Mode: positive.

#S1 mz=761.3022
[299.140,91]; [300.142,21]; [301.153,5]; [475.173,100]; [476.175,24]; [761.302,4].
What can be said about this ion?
[M+H]+ of C39H44N4O12; a weak lead is Bilirubin glucuronide, C=CC1=C(C)C(=Cc2[nH]c(Cc3[nH]c(C=C4NC(=O)C(C)=C4C=C)c(C)c3CCC(=O)O)c(CCC(=O)OC3OC(C(=O)O)C(O)C(O)C3O)c2C)NC1=O or something close to it. (p = 0.52). Elutes at 3.8 min.
Structure candidates for C39H44N4O12 [M+H]+, most likely first: 0.23 Bilirubin glucuronide, C=CC1=C(C)C(=Cc2[nH]c(Cc3[nH]c(C=C4NC(=O)C(C)=C4C=C)c(C)c3CCC(=O)O)c(CCC(=O)OC3OC(C(=O)O)C(O)C(O)C3O)c2C)NC1=O; 0.21 mono(glucosyluronic acid)bilirubin, C=CC1=C(C)C(=Cc2[nH]c(Cc3[nH]c(C=C4NC(=O)C(C)=C4C=C)c(C)c3CCC(=O)OC3OC(C(=O)O)C(O)C(O)C3O)c(CCC(=O)O)c2C)NC1=O; 0.03 C=CC1=C(C)C(=Cc2[nH]c(Cc3[nH]c(C=C4NC(=O)C(C)=C4C=C)c(C)c3CCC(=O)O)c(CCC(=O)OC3C(O)C(O)OC(C(=O)O)C3O)c2C)NC1=O; 0.03 C=CC1=C(C)C(=Cc2[nH]c(Cc3[nH]c(C=C4NC(=O)C(C)=C4C=C)c(C)c3CCC(=O)O)c(CCC(=O)OC3C(O)OC(C(=O)O)C(O)C3O)c2C)NC1=O; 0.50 not listed

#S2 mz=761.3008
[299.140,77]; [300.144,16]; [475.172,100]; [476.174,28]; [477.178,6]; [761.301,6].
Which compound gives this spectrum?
[M+H]+ of C39H44N4O12; a weak lead is C=CC1=C(C)C(=Cc2[nH]c(Cc3[nH]c(C=C4NC(=O)C(C)=C4C=C)c(C)c3CCC(=O)O)c(CCC(=O)OC3C(O)OC(C(=O)O)C(O)C3O)c2C)NC1=O or something close to it. (p = 0.52). Elutes at 3.9 min.
Structure candidates for C39H44N4O12 [M+H]+, most likely first: 0.22 Bilirubin glucuronide, C=CC1=C(C)C(=Cc2[nH]c(Cc3[nH]c(C=C4NC(=O)C(C)=C4C=C)c(C)c3CCC(=O)O)c(CCC(=O)OC3OC(C(=O)O)C(O)C(O)C3O)c2C)NC1=O; 0.13 mono(glucosyluronic acid)bilirubin, C=CC1=C(C)C(=Cc2[nH]c(Cc3[nH]c(C=C4NC(=O)C(C)=C4C=C)c(C)c3CCC(=O)OC3OC(C(=O)O)C(O)C(O)C3O)c(CCC(=O)O)c2C)NC1=O; 0.12 C=CC1=C(C)C(=Cc2[nH]c(Cc3[nH]c(C=C4NC(=O)C(C)=C4C=C)c(C)c3CCC(=O)O)c(CCC(=O)OC3C(O)OC(C(=O)O)C(O)C3O)c2C)NC1=O; 0.04 C=CC1=C(C)C(=Cc2[nH]c(Cc3[nH]c(C=C4NC(=O)C(C)=C4C=C)c(C)c3CCC(=O)OC3C(O)C(O)OC(C(=O)O)C3O)c(CCC(=O)O)c2C)NC1=O; 0.03 C=CC1=C(C)C(=Cc2[nH]c(Cc3[nH]c(C=C4NC(=O)C(C)=C4C=C)c(C)c3CCC(=O)O)c(CCC(=O)OC3C(O)C(O)OC(C(=O)O)C3O)c2C)NC1=O; 0.46 not listed

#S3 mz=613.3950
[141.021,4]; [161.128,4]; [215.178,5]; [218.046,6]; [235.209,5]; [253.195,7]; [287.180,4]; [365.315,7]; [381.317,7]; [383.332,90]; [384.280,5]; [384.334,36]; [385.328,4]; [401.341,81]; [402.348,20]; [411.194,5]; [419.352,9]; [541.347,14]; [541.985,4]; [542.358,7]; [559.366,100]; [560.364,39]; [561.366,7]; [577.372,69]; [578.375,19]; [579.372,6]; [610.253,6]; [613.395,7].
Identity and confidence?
[M+H]+ of C33H56O10; a weak lead is cholestane-3,7,12,25-tetrol-3-glucuronide, CC(CCCC(C)(C)O)C1CCC2C3C(O)CC4CC(OC5OC(C(=O)O)C(O)C(O)C5O)CCC4(C)C3CC(O)C12C or something close to it. (p = 0.50). Elutes at 3.8 min.
Structure candidates for C33H56O10 [M+H]+, most likely first: 0.19 cholestane-3,7,12,25-tetrol-3-glucuronide, CC(CCCC(C)(C)O)C1CCC2C3C(O)CC4CC(OC5OC(C(=O)O)C(O)C(O)C5O)CCC4(C)C3CC(O)C12C; 0.81 not listed

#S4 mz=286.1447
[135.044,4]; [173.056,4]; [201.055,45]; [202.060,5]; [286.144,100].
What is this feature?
Ion formula C17H20NO3+; adduct and structure open. Class: Benzodioxoles. This scan alone may not settle the call. (p = 0.97). Elutes at 3.9 min.

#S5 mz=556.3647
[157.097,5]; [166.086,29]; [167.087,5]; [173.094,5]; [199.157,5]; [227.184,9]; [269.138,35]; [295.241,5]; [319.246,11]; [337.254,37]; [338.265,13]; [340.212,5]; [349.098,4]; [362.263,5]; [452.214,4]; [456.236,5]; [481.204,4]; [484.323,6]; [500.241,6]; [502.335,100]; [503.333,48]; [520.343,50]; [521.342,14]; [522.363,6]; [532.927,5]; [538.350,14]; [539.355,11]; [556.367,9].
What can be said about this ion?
Ion formula C33H50NO6+; adduct and structure open. (p = 1.00). Elutes at 3.9 min.

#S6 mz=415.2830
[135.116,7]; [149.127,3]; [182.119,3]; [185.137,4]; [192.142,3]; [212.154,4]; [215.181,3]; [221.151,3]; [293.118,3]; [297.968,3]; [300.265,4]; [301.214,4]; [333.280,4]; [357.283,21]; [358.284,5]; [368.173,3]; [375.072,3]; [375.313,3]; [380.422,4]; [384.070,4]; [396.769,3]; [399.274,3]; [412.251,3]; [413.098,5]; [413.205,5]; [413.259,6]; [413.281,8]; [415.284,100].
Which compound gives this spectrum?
Fragments: 333.280 C22H37O2+, 135.116 C10H15+. Tentative composition C24H40NaO4+. Elutes at 4.1 min.

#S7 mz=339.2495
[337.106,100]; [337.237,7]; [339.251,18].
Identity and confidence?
Tentative composition C18H36NaO4+. Some main peaks are unassigned, so the spectrum may be mixed. Elutes at 4.2 min.

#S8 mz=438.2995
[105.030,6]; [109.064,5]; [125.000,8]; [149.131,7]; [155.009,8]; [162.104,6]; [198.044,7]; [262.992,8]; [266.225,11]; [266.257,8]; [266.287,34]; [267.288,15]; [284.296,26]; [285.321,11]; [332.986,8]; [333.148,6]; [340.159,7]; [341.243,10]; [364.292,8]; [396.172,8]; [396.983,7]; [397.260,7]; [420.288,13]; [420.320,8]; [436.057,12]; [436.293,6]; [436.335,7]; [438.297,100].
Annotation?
Ion formula C21H45NO6P+; adduct and structure open. This scan alone may not settle the call. Elutes at 4.5 min.

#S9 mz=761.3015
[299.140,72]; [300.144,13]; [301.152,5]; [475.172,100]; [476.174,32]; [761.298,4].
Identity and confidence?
[M+H]+ of C39H44N4O12; a weak lead is C=CC1=C(C)C(=Cc2[nH]c(Cc3[nH]c(C=C4NC(=O)C(C)=C4C=C)c(C)c3CCC(=O)O)c(CCC(=O)OC3C(O)OC(C(=O)O)C(O)C3O)c2C)NC1=O or something close to it. (p = 0.52). Elutes at 3.8 min.
Structure candidates for C39H44N4O12 [M+H]+, most likely first: 0.22 Bilirubin glucuronide, C=CC1=C(C)C(=Cc2[nH]c(Cc3[nH]c(C=C4NC(=O)C(C)=C4C=C)c(C)c3CCC(=O)O)c(CCC(=O)OC3OC(C(=O)O)C(O)C(O)C3O)c2C)NC1=O; 0.13 mono(glucosyluronic acid)bilirubin, C=CC1=C(C)C(=Cc2[nH]c(Cc3[nH]c(C=C4NC(=O)C(C)=C4C=C)c(C)c3CCC(=O)OC3OC(C(=O)O)C(O)C(O)C3O)c(CCC(=O)O)c2C)NC1=O; 0.12 C=CC1=C(C)C(=Cc2[nH]c(Cc3[nH]c(C=C4NC(=O)C(C)=C4C=C)c(C)c3CCC(=O)O)c(CCC(=O)OC3C(O)OC(C(=O)O)C(O)C3O)c2C)NC1=O; 0.04 C=CC1=C(C)C(=Cc2[nH]c(Cc3[nH]c(C=C4NC(=O)C(C)=C4C=C)c(C)c3CCC(=O)OC3C(O)C(O)OC(C(=O)O)C3O)c(CCC(=O)O)c2C)NC1=O; 0.03 C=CC1=C(C)C(=Cc2[nH]c(Cc3[nH]c(C=C4NC(=O)C(C)=C4C=C)c(C)c3CCC(=O)O)c(CCC(=O)OC3C(O)C(O)OC(C(=O)O)C3O)c2C)NC1=O; 0.46 not listed

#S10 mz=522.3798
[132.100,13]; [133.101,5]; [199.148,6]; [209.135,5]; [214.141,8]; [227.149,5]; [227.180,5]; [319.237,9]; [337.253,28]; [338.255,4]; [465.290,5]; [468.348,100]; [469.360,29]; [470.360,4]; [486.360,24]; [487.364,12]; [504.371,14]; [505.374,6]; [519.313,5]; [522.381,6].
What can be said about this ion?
Main product ions: 486.360 C30H48NO4+, 468.348 C30H46NO3+, 132.100 C6H14NO2+. [M+H]+ of C30H51NO6; probably Leucocholic acid, CC(C)CC(NC(=O)CCC(C)C1CCC2C3C(O)CC4CC(O)CCC4(C)C3CC(O)C12C)C(=O)O or a near isomer. (p = 0.84). Elutes at 3.8 min.
Structure candidates for C30H51NO6 [M+H]+, most likely first: 0.31 Leucocholic acid, CC(C)CC(NC(=O)CCC(C)C1CCC2C3C(O)CC4CC(O)CCC4(C)C3CC(O)C12C)C(=O)O; 0.09 Ile-CA, CCC(C)C(NC(=O)CCC(C)C1CCC2C3C(O)CC4CC(O)CCC4(C)C3CC(O)C12C)C(=O)O; 0.07 CC(CCC(=O)NCCCCCC(=O)O)C1CCC2C3C(O)CC4CC(O)CCC4(C)C3CC(O)C12C; 0.53 not listed

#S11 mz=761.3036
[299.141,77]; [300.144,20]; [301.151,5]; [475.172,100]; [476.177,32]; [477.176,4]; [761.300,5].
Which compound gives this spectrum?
[M+H]+ of C39H44N4O12; a weak lead is Bilirubin glucuronide, C=CC1=C(C)C(=Cc2[nH]c(Cc3[nH]c(C=C4NC(=O)C(C)=C4C=C)c(C)c3CCC(=O)O)c(CCC(=O)OC3OC(C(=O)O)C(O)C(O)C3O)c2C)NC1=O or something close to it. (p = 0.52). Elutes at 3.8 min.
Structure candidates for C39H44N4O12 [M+H]+, most likely first: 0.23 Bilirubin glucuronide, C=CC1=C(C)C(=Cc2[nH]c(Cc3[nH]c(C=C4NC(=O)C(C)=C4C=C)c(C)c3CCC(=O)O)c(CCC(=O)OC3OC(C(=O)O)C(O)C(O)C3O)c2C)NC1=O; 0.21 mono(glucosyluronic acid)bilirubin, C=CC1=C(C)C(=Cc2[nH]c(Cc3[nH]c(C=C4NC(=O)C(C)=C4C=C)c(C)c3CCC(=O)OC3OC(C(=O)O)C(O)C(O)C3O)c(CCC(=O)O)c2C)NC1=O; 0.03 C=CC1=C(C)C(=Cc2[nH]c(Cc3[nH]c(C=C4NC(=O)C(C)=C4C=C)c(C)c3CCC(=O)O)c(CCC(=O)OC3C(O)C(O)OC(C(=O)O)C3O)c2C)NC1=O; 0.03 C=CC1=C(C)C(=Cc2[nH]c(Cc3[nH]c(C=C4NC(=O)C(C)=C4C=C)c(C)c3CCC(=O)O)c(CCC(=O)OC3C(O)OC(C(=O)O)C(O)C3O)c2C)NC1=O; 0.50 not listed

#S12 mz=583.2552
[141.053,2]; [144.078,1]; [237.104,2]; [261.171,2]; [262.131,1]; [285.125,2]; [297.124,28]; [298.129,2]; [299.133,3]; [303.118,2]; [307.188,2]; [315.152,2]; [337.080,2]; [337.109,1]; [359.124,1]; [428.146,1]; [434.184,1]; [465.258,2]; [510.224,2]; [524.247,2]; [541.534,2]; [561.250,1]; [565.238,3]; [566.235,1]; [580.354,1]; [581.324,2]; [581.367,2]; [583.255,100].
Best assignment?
Peaks explained: 565.238 C33H33N4O5+, 299.133 C12H19N4O5+, 285.125 C21H17O+. Tentative composition C33H35N4O6+. (p = 0.85). Elutes at 3.7 min.
Structure candidates for C33H34N4O6 [M+H]+, most likely first: 0.07 C=CC1=C(C)C(=O)NC1=Cc1[nH]c(Cc2[nH]c3c(c2CCC(=O)O)C(C)C2=C(C=C)C(=O)NC2=C3)c(CCC(=O)O)c1C; 0.04 COc1cn2c(c(Cc3c4n(cc(OC)c3=O)-c3c(ccnc3CC(C)C)C4O)c1=O)C(=O)c1ccnc(CC(C)C)c1-2 (in silico); 0.89 not listed

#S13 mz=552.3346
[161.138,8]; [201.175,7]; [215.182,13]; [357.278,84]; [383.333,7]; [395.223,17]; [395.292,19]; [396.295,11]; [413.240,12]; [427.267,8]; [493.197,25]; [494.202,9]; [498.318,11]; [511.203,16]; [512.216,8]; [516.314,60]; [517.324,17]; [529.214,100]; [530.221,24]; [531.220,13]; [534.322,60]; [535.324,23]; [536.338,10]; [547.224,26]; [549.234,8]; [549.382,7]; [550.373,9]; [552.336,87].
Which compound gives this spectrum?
Losses from the precursor: H2O to 534.322, 2 H2O to 516.314. Low-mass fragments fit 161.138 C6H17N4O+. Elutes at 3.6 min.

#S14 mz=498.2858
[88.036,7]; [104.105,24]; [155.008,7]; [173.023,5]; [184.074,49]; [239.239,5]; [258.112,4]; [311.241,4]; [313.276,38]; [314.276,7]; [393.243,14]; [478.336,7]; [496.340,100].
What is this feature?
Tentative composition C22H45NO9P+. This scan alone may not settle the call. Elutes at 4.4 min.

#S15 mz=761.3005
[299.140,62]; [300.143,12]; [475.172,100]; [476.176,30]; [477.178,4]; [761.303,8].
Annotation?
[M+H]+ of C39H44N4O12; a weak lead is C=CC1=C(C)C(=Cc2[nH]c(Cc3[nH]c(C=C4NC(=O)C(C)=C4C=C)c(C)c3CCC(=O)O)c(CCC(=O)OC3C(O)OC(C(=O)O)C(O)C3O)c2C)NC1=O or something close to it. (p = 0.52). Elutes at 3.9 min.
Structure candidates for C39H44N4O12 [M+H]+, most likely first: 0.22 Bilirubin glucuronide, C=CC1=C(C)C(=Cc2[nH]c(Cc3[nH]c(C=C4NC(=O)C(C)=C4C=C)c(C)c3CCC(=O)O)c(CCC(=O)OC3OC(C(=O)O)C(O)C(O)C3O)c2C)NC1=O; 0.13 mono(glucosyluronic acid)bilirubin, C=CC1=C(C)C(=Cc2[nH]c(Cc3[nH]c(C=C4NC(=O)C(C)=C4C=C)c(C)c3CCC(=O)OC3OC(C(=O)O)C(O)C(O)C3O)c(CCC(=O)O)c2C)NC1=O; 0.12 C=CC1=C(C)C(=Cc2[nH]c(Cc3[nH]c(C=C4NC(=O)C(C)=C4C=C)c(C)c3CCC(=O)O)c(CCC(=O)OC3C(O)OC(C(=O)O)C(O)C3O)c2C)NC1=O; 0.04 C=CC1=C(C)C(=Cc2[nH]c(Cc3[nH]c(C=C4NC(=O)C(C)=C4C=C)c(C)c3CCC(=O)OC3C(O)C(O)OC(C(=O)O)C3O)c(CCC(=O)O)c2C)NC1=O; 0.03 C=CC1=C(C)C(=Cc2[nH]c(Cc3[nH]c(C=C4NC(=O)C(C)=C4C=C)c(C)c3CCC(=O)O)c(CCC(=O)OC3C(O)C(O)OC(C(=O)O)C3O)c2C)NC1=O; 0.46 not listed

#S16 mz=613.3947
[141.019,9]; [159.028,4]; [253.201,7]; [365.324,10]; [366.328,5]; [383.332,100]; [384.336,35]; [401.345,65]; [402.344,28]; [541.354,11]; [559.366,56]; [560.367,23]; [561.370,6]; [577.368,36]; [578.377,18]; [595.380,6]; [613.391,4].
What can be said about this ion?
Fragment formulas: 595.380 C33H55O9+, 577.368 C33H53O8+, 559.366 C33H51O7+, 541.354 C33H49O6+, 383.332 C27H43O+, 141.019 C6H5O4+. [M+H]+ of C33H56O10; a weak lead is cholestane-3,7,12,25-tetrol-3-glucuronide, CC(CCCC(C)(C)O)C1CCC2C3C(O)CC4CC(OC5OC(C(=O)O)C(O)C(O)C5O)CCC4(C)C3CC(O)C12C or something close to it. (p = 0.51). Elutes at 3.8 min.
Structure candidates for C33H56O10 [M+H]+, most likely first: 0.19 cholestane-3,7,12,25-tetrol-3-glucuronide, CC(CCCC(C)(C)O)C1CCC2C3C(O)CC4CC(OC5OC(C(=O)O)C(O)C(O)C5O)CCC4(C)C3CC(O)C12C; 0.81 not listed

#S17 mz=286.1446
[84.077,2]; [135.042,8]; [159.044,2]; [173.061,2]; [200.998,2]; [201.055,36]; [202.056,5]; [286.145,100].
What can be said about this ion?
Ion formula C17H20NO3+; adduct and structure open. This scan alone may not settle the call. (p = 0.97). Elutes at 3.9 min.

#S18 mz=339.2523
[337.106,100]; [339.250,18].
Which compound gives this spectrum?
Tentative composition C18H36NaO4+. Some main peaks are unassigned, so the spectrum may be mixed. Elutes at 4.3 min.

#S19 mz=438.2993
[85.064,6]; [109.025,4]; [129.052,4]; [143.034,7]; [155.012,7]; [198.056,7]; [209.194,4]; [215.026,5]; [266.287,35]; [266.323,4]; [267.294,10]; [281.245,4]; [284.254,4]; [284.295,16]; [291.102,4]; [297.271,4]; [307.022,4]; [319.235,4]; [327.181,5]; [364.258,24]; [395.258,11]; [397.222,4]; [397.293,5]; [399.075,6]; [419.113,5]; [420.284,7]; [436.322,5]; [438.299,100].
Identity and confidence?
Fragment formulas: 420.284 C21H43NO5P+, 395.258 C19H40O6P+, 364.258 C18H39NO4P+, 284.295 C18H38NO+, 281.245 C18H33O2+, 85.064 C5H9O+. Tentative composition C21H45NO6P+. Elutes at 4.5 min.

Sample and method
Sample origin: Homo sapiens
Instrument: maXis
Sample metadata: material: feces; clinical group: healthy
Title: DrugMetabolism
Tags: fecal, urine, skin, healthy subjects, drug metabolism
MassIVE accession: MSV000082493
